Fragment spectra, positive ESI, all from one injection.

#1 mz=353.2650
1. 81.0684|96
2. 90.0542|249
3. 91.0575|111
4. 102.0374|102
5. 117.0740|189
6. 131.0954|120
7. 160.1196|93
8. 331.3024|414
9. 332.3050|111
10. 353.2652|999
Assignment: Low-mass fragments fit 90.0542 C3H8NO2+. RT 7.2 min.

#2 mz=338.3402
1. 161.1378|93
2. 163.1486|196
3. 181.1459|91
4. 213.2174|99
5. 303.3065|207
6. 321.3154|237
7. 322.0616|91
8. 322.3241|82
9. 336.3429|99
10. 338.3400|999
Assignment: Fragment formulas: 321.3154 C22H41O+, 163.1486 C12H19+. Best ion formula, uncertain: C22H44NO+. RT 7.1 min.

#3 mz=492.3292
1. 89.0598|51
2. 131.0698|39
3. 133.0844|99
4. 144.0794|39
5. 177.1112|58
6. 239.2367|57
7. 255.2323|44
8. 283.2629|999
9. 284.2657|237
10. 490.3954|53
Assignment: Best ion formula, uncertain: C28H46NO6+. This scan alone may not settle the call. RT 7.3 min.

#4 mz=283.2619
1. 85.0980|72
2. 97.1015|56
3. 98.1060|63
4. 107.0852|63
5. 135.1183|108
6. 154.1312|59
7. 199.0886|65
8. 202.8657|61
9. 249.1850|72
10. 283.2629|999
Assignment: Ion formula C18H35O2+; adduct and structure open. This scan alone may not settle the call. RT 7.3 min.

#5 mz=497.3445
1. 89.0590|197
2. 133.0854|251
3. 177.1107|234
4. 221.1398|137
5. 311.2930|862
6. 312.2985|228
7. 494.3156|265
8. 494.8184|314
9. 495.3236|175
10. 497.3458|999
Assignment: Best ion formula, uncertain: C28H49O7+. This scan alone may not settle the call. RT 7.9 min.

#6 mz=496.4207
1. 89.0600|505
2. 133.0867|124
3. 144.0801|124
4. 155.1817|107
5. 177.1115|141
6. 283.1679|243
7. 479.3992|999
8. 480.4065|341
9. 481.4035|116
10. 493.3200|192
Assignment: Best ion formula, uncertain: C26H58NO7+. RT 7.3 min.

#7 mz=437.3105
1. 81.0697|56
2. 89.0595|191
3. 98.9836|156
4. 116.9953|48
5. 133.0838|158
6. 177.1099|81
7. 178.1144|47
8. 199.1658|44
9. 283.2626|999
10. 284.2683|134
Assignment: Best ion formula, uncertain: C22H45O8+. This scan alone may not settle the call. RT 7.4 min.

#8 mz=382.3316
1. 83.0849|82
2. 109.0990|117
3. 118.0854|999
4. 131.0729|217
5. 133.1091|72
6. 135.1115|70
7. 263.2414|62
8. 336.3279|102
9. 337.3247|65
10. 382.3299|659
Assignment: Fragment formulas: 118.0854 C5H12NO2+, 83.0849 C6H11+. A weak lead: FA 18:1 amide of valine, C23H43NO3, [M+H]+. RT 7.5 min.

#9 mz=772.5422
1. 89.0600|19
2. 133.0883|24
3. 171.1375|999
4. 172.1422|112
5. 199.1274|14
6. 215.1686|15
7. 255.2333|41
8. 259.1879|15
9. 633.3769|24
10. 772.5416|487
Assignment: [M+NH4]+ of C38H74O14; a weak lead is CCCCCCCC(=O)OCCOCCOCCOCCOCCOCCOCCOCCOCCOCCOCCOC(=O)CCCCCCC or something close to it. This scan alone may not settle the call. RT 7.0 min.
Chance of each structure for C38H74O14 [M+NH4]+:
- CCCCCCCC(=O)OCCOCCOCCOCCOCCOCCOCCOCCOCCOCCOCCOC(=O)CCCCCCC: 0.23
- CCCCCCCCCC(=O)OCCOCCOCCOCCOCCOCCOCCOCCOCCOCCOCCOC(=O)CCCCC: 0.19
- CCCCCCCC(=O)OCCOCCOCCOCCOCCOCCOCCOCCOCCOCCOCCOC(=O)C(CC)CCCC: 0.11
- CCCCC(CC)C(=O)OCCOCCOCCOCCOCCOCCOCCOCCOCCOCCOCCOC(=O)C(CC)CCCC: 0.04
- not listed: 0.43

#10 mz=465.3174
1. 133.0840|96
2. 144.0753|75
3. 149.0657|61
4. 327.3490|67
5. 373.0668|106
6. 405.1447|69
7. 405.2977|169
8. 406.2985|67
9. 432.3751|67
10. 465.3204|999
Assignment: Losses from the precursor: C2H4O2 to 405.2977. Best ion formula, uncertain: C25H46NaO6+. This scan alone may not settle the call. RT 7.7 min.

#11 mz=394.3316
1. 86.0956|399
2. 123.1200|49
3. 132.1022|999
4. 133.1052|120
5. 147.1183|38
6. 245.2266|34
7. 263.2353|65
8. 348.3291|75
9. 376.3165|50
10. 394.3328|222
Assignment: Main product ions: 263.2353 C18H31O+, 132.1022 C6H14NO2+, 86.0956 C5H12N+. A weak lead: FA 18:2 amide of leucine, C24H43NO3, [M+H]+. RT 7.3 min.

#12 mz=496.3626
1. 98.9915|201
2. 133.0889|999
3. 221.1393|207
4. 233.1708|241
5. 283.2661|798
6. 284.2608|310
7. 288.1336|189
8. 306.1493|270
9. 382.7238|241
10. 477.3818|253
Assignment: Best ion formula, uncertain: C28H50NO6+. RT 7.7 min.

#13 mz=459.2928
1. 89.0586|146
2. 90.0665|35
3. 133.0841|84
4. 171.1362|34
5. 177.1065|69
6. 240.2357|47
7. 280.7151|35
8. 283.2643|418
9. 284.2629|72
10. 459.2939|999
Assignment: Best ion formula, uncertain: C24H43O8+. This scan alone may not settle the call. RT 7.4 min.

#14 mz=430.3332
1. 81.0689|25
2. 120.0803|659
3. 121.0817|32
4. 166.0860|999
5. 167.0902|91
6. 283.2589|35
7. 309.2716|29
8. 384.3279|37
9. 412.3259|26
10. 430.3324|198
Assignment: Ion formula C27H44NO3+; adduct and structure open. This scan alone may not settle the call. RT 7.7 min.

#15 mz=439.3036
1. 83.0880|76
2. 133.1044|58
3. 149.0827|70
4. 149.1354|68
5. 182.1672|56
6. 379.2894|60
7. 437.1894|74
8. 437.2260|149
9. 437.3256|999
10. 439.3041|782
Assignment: Best ion formula, uncertain: C23H44NaO6+. Another ion of the same compound would help confirm this. Some main peaks are unassigned, so the spectrum may be mixed. RT 7.8 min.

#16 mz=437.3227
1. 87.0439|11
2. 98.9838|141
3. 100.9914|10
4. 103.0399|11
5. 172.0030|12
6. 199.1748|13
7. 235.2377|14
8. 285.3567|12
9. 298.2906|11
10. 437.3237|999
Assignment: Best ion formula, uncertain: C24H46NaO5+. Another ion of the same compound would help confirm this. RT 7.7 min.

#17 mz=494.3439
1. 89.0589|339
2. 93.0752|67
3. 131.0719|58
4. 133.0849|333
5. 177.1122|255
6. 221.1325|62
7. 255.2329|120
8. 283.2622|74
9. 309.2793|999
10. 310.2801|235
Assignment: Best ion formula, uncertain: C28H48NO6+. This scan alone may not settle the call. RT 7.4 min.

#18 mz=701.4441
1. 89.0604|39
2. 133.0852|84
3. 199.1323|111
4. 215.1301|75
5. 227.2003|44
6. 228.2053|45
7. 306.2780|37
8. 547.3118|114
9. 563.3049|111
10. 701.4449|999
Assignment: Best ion formula, uncertain: C35H66NaO12+. Another ion of the same compound would help confirm this. RT 7.0 min.

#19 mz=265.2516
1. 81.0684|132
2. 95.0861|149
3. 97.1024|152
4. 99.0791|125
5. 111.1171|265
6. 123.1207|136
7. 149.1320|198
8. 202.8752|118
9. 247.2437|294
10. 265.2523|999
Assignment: Ion formula C18H33O+; adduct and structure open. This scan alone may not settle the call. RT 7.8 min.

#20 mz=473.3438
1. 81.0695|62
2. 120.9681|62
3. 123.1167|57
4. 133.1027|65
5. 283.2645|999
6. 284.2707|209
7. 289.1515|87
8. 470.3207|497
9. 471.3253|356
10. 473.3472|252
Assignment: Low-mass fragments fit 123.1167 C9H15+, 81.0695 C6H9+. RT 7.5 min.

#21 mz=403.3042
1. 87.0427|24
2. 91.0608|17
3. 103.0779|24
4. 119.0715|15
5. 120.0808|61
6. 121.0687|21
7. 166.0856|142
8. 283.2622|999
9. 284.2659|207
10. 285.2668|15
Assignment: Likely 2-[2-(2-hexadecanoyloxyethoxy)ethoxy]acetic acid, CCCCCCCCCCCCCCCC(=O)OCCOCCOCC(=O)O or a close isomer (C22H42O6, [M+H]+). RT 7.5 min.
Chance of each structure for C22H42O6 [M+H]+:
- 2-[2-(2-hexadecanoyloxyethoxy)ethoxy]acetic acid, CCCCCCCCCCCCCCCC(=O)OCCOCCOCC(=O)O: 0.71
- not listed: 0.29

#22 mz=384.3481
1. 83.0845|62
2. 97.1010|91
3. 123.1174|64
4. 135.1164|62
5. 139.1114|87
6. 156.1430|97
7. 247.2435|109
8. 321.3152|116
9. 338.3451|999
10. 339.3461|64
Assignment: Best ion formula, uncertain: C23H46NO3+. RT 7.7 min.

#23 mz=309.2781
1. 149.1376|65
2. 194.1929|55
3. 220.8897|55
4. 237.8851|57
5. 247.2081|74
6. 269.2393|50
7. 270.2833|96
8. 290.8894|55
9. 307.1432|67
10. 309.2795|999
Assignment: Best ion formula, uncertain: C20H37O2+. This scan alone may not settle the call. RT 7.7 min.

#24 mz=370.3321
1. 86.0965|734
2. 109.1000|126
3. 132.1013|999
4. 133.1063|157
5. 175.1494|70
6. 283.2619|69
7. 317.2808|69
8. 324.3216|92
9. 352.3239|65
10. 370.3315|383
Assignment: Ion formula C22H44NO3+; adduct and structure open. This scan alone may not settle the call. RT 7.5 min.

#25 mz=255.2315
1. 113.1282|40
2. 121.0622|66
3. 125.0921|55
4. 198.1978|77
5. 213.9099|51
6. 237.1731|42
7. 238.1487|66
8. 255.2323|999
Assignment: Ion C16H31O2+, likely [M+H]+ of C16H30O2; structure open. RT 7.0 min.

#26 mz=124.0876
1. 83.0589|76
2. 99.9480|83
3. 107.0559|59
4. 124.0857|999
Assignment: Best ion formula, uncertain: C6H10N3+. This scan alone may not settle the call. RT 7.2 min.

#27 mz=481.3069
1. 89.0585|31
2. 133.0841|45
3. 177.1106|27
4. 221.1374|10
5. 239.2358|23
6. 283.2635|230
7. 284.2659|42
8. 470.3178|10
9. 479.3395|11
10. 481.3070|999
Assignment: Best ion formula, uncertain: C29H46KO3+. Another ion of the same compound would help confirm this. RT 7.4 min.

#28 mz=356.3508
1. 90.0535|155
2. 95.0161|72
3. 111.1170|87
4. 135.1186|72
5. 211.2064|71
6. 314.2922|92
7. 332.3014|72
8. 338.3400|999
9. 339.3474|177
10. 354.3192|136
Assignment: Losses from the precursor: H2O to 338.3400. Peaks explained: 338.3400 C22H44NO+, 211.2064 C14H27O+, 111.1170 C8H15+. Ion C22H46NO2+, likely [M+H]+ of C22H45NO2; structure open. RT 7.1 min.

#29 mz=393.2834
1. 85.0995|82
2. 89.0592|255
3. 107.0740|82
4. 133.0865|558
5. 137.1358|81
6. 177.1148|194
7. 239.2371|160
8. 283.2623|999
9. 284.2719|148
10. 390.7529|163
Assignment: Low-mass fragments fit 133.0865 C6H13O3+, 89.0592 C4H9O2+. Often a marker: 133.0865 (polyethylene glycol unit), 89.0592 (polyethylene glycol unit); isomers are possible. Tentative formulas, best first: C20H41O7+, score 0.37. RT 7.4 min.

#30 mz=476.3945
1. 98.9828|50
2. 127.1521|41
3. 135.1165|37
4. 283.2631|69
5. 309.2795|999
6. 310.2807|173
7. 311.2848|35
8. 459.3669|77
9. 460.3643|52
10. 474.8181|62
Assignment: Main product ions: 460.3643 C25H50NO6+, 459.3669 C26H51O6+, 283.2631 C18H35O2+. Ion formula C26H54NO6+; adduct and structure open. Some main peaks are unassigned, so the spectrum may be mixed. RT 7.7 min.

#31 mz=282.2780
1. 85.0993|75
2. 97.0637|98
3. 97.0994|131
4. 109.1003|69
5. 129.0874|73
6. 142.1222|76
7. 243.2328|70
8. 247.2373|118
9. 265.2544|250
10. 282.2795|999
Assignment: Main product ions: 142.1222 C8H16NO+, 109.1003 C8H13+, 97.0637 C6H9O+. Ion formula C18H36NO+; adduct and structure open. RT 7.2 min.

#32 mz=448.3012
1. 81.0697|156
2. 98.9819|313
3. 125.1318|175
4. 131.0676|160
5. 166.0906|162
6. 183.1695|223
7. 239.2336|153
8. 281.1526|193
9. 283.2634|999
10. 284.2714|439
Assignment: Low-mass fragments fit 125.1318 C9H17+, 81.0697 C6H9+. RT 7.4 min.

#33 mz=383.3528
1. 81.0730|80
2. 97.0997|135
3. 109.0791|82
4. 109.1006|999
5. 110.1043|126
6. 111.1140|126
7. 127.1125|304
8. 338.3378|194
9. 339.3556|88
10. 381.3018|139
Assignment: Ion formula C24H47O3+; adduct and structure open. RT 7.8 min.

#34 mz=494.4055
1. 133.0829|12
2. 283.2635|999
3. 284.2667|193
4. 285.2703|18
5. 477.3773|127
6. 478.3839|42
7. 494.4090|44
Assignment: Losses from the precursor: NH3 to 477.3773. Ion formula C26H56NO7+; adduct and structure open. Some main peaks are unassigned, so the spectrum may be mixed. RT 7.6 min.

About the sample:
Organism: Homo sapiens
Mass spectrometer: maXis impact HD
Method: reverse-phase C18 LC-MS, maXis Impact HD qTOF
Extract: 90% ethanol-water
Material: stool (fecal swab)
Title: American Gut Phase 1 - Metabolomics
Accession: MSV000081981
